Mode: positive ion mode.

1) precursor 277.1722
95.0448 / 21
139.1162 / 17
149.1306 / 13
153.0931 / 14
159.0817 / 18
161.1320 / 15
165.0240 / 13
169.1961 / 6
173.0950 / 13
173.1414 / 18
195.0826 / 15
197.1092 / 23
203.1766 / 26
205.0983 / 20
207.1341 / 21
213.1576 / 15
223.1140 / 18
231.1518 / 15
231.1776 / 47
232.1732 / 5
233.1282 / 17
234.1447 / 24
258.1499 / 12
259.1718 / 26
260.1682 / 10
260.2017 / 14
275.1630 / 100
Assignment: Mass differences fit CH2O2 + H2O to 213.1576. RT 4.3 min.

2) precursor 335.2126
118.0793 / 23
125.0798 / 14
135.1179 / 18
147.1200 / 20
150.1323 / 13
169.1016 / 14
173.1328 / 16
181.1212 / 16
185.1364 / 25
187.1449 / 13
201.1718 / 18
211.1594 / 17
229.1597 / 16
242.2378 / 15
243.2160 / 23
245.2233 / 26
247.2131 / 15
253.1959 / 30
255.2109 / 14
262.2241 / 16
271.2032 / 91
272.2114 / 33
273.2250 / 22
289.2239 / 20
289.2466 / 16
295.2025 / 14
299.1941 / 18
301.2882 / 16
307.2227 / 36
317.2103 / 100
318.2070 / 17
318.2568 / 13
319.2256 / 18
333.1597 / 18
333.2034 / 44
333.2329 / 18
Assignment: Best ion formula, uncertain: C20H29O4+. What was isolated is the M+2 isotope of that ion. RT 4.9 min.

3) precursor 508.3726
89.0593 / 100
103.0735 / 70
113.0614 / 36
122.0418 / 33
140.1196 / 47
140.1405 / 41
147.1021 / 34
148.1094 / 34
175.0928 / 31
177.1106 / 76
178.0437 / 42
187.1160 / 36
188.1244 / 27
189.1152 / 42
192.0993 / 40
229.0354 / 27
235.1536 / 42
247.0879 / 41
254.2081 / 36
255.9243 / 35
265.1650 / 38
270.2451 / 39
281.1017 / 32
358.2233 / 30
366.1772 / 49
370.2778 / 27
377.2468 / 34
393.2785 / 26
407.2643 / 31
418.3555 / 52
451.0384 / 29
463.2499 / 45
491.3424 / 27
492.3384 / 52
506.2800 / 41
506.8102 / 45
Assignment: Mass differences fit NH3 to 491.3424. Fragments with one fitting formula: 113.0614 C6H9O2+, 89.0593 C4H9O2+. Commonly read as 89.0593 (polyethylene glycol unit), though other structures fit. Candidate ion formulas, none certain: C28H50N3O5+ 0.17. RT 4.8 min.

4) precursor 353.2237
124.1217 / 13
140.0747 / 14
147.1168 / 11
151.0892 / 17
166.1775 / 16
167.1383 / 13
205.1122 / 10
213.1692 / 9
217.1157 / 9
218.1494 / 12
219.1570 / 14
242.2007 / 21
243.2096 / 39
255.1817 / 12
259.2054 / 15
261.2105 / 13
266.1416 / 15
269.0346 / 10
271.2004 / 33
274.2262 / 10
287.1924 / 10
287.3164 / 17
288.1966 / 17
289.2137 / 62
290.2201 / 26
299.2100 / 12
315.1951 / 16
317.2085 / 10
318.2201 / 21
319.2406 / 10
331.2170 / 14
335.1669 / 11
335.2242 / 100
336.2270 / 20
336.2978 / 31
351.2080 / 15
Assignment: Best ion formula, uncertain: C20H31O5+. What was isolated is the M+2 isotope of that ion. RT 4.5 min.

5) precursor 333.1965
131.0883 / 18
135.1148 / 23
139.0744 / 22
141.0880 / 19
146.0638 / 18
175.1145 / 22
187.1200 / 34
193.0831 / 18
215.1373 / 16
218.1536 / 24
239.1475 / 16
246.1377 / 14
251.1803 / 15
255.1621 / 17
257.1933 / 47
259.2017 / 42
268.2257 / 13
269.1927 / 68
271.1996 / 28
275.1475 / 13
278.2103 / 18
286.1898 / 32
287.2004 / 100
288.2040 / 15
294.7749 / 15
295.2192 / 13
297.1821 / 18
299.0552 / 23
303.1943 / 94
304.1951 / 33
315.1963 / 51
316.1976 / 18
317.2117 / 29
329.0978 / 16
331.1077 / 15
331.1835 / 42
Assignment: Best ion formula, uncertain: C20H27O4+. What was isolated is the M+2 isotope of that ion. RT 4.4 min.

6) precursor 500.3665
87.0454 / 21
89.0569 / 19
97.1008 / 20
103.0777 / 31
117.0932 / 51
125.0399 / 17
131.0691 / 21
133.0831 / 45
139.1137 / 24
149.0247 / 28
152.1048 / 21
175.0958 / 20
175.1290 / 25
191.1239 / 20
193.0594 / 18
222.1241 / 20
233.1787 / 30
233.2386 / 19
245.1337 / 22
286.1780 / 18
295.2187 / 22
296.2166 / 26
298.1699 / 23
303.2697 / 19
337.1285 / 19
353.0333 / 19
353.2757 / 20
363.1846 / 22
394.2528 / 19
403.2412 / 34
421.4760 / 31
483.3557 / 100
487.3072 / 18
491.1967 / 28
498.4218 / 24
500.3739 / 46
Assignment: Fragments with one fitting formula: 97.1008 C7H13+, 87.0454 C4H7O2+. RT 4.4 min.

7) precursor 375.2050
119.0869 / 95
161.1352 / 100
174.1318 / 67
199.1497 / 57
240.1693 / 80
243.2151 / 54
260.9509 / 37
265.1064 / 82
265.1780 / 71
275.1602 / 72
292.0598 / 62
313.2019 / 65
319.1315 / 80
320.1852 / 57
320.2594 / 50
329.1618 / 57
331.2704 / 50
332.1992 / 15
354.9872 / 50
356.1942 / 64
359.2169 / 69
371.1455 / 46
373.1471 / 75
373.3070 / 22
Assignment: Mass differences fit HNCO to 332.1992, C2H6O to 329.1618. RT 4.6 min.

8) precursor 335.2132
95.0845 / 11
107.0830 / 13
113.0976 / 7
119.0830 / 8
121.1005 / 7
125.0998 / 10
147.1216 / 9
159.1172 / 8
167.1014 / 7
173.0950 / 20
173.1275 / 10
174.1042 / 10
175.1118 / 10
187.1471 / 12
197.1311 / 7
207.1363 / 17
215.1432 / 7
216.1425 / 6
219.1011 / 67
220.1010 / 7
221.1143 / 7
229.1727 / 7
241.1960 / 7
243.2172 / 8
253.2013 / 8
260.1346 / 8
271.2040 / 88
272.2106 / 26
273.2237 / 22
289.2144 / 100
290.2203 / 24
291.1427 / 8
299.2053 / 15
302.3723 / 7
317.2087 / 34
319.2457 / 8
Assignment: Best ion formula, uncertain: C20H29O4+. What was isolated is the M+2 isotope of that ion. (p = 0.54). RT 4.7 min.

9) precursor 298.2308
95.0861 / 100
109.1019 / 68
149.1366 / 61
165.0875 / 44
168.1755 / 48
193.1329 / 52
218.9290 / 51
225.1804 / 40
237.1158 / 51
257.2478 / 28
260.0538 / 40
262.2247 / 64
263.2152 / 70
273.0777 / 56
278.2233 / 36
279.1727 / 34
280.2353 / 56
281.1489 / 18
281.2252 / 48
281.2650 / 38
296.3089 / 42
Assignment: Mass differences fit HF to 278.2233. Fragments with one fitting formula: 168.1755 C11H22N+, 109.1019 C8H13+, 95.0861 C7H11+. RT 5.0 min.

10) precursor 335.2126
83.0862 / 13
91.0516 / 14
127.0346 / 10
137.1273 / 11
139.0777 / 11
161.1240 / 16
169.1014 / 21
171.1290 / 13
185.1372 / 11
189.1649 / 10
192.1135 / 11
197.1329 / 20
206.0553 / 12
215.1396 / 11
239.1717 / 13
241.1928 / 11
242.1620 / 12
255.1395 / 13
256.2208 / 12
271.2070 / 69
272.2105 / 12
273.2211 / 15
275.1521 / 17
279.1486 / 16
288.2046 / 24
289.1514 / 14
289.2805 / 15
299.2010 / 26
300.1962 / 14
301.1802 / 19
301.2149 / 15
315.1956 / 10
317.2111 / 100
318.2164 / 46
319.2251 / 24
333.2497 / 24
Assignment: Mass differences fit C4H8 to 279.1486. Fragments with one fitting formula: 83.0862 C6H11+. RT 4.9 min.

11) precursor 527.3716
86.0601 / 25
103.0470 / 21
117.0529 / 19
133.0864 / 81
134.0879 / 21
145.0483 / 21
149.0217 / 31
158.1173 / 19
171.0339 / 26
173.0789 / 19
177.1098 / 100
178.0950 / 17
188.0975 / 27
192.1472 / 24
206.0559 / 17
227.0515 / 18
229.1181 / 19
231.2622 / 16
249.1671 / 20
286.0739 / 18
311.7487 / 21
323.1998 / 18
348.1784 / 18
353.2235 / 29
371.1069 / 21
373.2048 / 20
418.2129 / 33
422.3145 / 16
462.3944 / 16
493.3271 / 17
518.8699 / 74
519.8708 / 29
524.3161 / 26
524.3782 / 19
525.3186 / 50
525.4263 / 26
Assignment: Fragments with one fitting formula: 117.0529 C5H9O3+, 86.0601 C4H8NO+. RT 5.0 min.

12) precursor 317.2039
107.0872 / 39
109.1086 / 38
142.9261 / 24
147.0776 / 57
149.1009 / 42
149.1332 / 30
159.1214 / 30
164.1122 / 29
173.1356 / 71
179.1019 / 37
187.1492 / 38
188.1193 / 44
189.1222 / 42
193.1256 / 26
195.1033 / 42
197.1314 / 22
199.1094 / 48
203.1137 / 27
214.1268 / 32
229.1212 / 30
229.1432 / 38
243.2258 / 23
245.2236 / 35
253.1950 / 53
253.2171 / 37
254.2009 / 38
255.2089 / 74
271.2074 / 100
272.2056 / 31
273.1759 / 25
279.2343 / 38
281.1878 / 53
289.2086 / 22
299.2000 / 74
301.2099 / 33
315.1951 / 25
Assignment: Best ion formula, uncertain: C15H29N2O5+. The call may need more than this one scan. RT 4.6 min.

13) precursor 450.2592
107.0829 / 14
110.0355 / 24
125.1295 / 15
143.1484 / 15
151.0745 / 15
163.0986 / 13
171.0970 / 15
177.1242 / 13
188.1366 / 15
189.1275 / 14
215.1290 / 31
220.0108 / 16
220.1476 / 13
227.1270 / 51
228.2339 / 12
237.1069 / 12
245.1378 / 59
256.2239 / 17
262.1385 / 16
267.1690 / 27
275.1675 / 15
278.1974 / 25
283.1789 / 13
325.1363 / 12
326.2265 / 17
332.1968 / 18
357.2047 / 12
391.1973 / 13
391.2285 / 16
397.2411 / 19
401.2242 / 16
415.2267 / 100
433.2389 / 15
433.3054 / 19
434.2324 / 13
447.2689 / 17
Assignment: Best ion formula, uncertain: C23H36N3O6+. The call may need more than this one scan. (p = 0.50). RT 4.4 min.
Peak assignments: 434.2324 C22H32N3O6+ | 415.2267 C23H31N2O5+ | 332.1968 C18H26N3O3+ | 325.1363 C15H21N2O6+ | 283.1789 C18H23N2O+ | 278.1974 C13H28NO5+ | 267.1690 C14H23N2O3+ | 262.1385 C10H20N3O5+ | 256.2239 C15H30NO2+ | 245.1378 C12H21O5+ | 237.1069 C8H17N2O6+ | 228.2339 C14H30NO+ | 227.1270 C12H19O4+ | 215.1290 C11H19O4+ | 189.1275 C13H17O+ | 177.1242 C7H17N2O3+ | 151.0745 C9H11O2+ | 110.0355 C4H4N3O+ | 107.0829 C3H11N2O2+

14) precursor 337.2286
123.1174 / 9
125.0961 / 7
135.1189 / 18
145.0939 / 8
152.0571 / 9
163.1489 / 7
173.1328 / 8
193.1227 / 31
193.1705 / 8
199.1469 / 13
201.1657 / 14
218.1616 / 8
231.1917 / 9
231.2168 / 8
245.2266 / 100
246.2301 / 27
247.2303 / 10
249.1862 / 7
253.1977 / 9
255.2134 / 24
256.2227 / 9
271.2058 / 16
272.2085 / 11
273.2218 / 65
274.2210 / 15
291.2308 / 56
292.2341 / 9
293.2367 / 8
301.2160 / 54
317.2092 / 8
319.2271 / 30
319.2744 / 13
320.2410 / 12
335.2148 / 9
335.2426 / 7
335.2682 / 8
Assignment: Best ion formula, uncertain: C20H31O4+. What was isolated is the M+2 isotope of that ion. (p = 0.66). RT 4.8 min.

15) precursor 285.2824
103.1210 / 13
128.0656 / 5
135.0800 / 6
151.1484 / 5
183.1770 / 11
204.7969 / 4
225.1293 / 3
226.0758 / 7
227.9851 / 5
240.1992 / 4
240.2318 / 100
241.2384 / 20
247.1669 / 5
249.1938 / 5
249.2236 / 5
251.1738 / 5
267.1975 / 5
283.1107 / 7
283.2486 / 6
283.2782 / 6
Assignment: No annotation. RT 4.7 min.

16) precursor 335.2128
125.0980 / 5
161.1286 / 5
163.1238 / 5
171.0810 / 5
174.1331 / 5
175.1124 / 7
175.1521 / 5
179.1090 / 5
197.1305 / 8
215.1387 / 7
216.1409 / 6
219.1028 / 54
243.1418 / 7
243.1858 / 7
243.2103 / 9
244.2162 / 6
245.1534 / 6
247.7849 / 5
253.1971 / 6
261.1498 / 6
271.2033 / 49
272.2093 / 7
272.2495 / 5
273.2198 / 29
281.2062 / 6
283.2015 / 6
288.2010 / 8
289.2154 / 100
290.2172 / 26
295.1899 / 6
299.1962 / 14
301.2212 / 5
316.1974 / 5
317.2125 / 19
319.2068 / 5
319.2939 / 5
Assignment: Best ion formula, uncertain: C20H29O4+. What was isolated is the M+2 isotope of that ion. (p = 0.61). RT 4.7 min.

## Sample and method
Species: Homo sapiens
Instrument: maXis
Preparation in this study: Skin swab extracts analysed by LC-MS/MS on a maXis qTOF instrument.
Material: skin swab extract
Study: skin swabs
